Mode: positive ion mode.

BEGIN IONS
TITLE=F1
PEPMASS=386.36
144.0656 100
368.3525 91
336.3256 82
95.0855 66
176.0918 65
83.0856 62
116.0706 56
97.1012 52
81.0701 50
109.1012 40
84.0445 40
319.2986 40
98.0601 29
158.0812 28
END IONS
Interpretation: Fragments with one fitting formula: 158.0812 C7H12NO3+, 144.0656 C6H10NO3+, 116.0706 C5H10NO2+, 109.1012 C8H13+, 98.0601 C5H8NO+, 97.1012 C7H13+, 95.0855 C7H11+, 84.0445 C4H6NO+, 83.0856 C6H11+, 81.0701 C6H9+. RT = 657 s

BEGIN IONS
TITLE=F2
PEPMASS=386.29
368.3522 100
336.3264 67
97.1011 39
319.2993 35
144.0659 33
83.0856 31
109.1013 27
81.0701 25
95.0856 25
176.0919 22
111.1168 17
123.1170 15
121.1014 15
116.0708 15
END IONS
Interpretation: Fragments with one fitting formula: 144.0659 C6H10NO3+, 123.1170 C9H15+, 121.1014 C9H13+, 116.0708 C5H10NO2+, 111.1168 C8H15+, 109.1013 C8H13+, 97.1011 C7H13+, 95.0856 C7H11+, 83.0856 C6H11+, 81.0701 C6H9+. RT = 658 s

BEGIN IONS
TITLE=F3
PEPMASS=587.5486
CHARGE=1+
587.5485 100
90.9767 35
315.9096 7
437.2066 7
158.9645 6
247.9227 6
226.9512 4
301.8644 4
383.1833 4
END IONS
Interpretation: Likely inorganic or metal-containing ion. Estimated probability 0.65. RT = 785 s

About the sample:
Source given for the study: environmental samples
MS platform: Q Exactive
Method: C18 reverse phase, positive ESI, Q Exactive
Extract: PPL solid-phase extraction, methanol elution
Material: seawater dissolved organic matter
Latitude and longitude as deposited: 34.85 N, 121.44 W
Study: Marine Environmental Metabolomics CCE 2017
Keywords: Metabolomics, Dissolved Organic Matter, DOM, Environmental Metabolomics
